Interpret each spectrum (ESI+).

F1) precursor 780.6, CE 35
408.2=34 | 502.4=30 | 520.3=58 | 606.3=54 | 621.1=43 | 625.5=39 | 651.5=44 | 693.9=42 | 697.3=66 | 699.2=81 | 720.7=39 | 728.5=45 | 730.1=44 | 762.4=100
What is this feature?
Tentative composition C42H80NNaO8P+. Another ion of the same compound would help confirm this. Eluted at 31.2 min.

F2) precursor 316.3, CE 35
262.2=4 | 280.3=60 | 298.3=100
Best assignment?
Tentative composition C18H38NO3+. This scan alone may not settle the call. Eluted at 30.5 min.

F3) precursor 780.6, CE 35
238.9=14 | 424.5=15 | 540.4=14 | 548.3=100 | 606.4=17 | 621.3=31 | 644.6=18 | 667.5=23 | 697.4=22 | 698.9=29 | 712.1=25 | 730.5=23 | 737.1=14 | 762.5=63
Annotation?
Tentative composition C42H80NNaO8P+. Another ion of the same compound would help confirm this. Eluted at 30.6 min.

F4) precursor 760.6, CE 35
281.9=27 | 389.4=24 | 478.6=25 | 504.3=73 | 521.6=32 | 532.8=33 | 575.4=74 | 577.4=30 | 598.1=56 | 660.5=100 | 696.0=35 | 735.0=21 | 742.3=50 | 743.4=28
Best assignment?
Fragment formulas: 575.4 C30H56O8P+, 521.6 C37H77+. Tentative composition C42H83NO8P+. Eluted at 31.7 min.

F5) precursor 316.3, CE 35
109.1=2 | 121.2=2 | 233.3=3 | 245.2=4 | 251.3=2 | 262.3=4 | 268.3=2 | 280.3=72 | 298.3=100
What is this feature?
Tentative composition C18H38NO3+. This scan alone may not settle the call. Estimated probability 0.74. Eluted at 30.4 min.
Chance of each structure for C18H37NO3 [M+H]+: Prosopine, CC(O)CCCCCCCCCCC1CCC(O)C(CO)N1 0.24; not listed 0.76

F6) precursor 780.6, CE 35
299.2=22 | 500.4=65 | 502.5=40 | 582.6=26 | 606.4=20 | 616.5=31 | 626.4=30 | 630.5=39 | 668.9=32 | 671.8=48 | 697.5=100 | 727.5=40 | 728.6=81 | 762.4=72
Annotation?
Tentative composition C42H80NNaO8P+. Another ion of the same compound would help confirm this. Eluted at 31.1 min.

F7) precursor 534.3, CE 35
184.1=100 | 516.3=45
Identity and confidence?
Tentatively the lipid PC 18:2 (C26H48NO8P, [M+H]+). This scan alone may not settle the call. Estimated probability 0.66. Eluted at 30.9 min.

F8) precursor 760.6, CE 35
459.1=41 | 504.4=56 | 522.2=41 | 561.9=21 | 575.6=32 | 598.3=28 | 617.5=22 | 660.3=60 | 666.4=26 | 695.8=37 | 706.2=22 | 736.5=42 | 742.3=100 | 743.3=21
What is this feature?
Tentative composition C42H83NO8P+. Eluted at 31.7 min.

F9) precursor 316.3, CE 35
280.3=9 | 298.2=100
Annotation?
Tentative composition C18H38NO3+. This scan alone may not settle the call. Eluted at 30.7 min.

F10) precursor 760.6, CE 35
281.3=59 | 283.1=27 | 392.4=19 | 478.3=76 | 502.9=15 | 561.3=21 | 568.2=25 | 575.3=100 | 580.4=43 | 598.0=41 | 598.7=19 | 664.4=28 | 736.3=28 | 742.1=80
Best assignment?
Assigned ions: 580.4 C29H59NO8P+, 392.4 C25H46NO2+. Tentative composition C42H83NO8P+. Eluted at 31.1 min.

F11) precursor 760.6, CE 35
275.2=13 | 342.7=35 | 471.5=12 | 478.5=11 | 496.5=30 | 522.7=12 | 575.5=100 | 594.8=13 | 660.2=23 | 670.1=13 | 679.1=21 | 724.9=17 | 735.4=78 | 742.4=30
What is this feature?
Tentatively the lipid PC 34:1 (C42H83NO8P, [M]+). Eluted at 31.9 min.

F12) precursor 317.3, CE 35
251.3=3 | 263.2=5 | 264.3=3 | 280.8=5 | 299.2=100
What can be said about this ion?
Tentative composition C18H38NO3+. The selected precursor is its M+1 isotope peak. Eluted at 30.4 min.

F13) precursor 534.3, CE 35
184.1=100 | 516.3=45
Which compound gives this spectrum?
Tentatively the lipid PC 18:2 (C26H48NO8P, [M+H]+). This scan alone may not settle the call. Estimated probability 0.66. Eluted at 31.0 min.

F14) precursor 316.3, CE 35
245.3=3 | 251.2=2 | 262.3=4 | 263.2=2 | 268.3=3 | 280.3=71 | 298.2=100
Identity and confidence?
Tentative composition C18H38NO3+. This scan alone may not settle the call. Eluted at 30.4 min.

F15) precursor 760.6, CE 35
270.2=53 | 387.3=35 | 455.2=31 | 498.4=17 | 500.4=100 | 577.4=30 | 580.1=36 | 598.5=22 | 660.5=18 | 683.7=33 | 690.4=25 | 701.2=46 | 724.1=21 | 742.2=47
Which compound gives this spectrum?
Tentative composition C42H83NO8P+. This scan alone may not settle the call. Eluted at 31.8 min.

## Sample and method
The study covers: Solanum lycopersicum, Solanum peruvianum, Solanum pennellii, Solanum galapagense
MS platform: LTQ-FT (Thermo Fisher Scientific)
Sample metadata: organism: Solanum lycopersicum; cultivar: Micro-Tom; tissue: fruit
Project: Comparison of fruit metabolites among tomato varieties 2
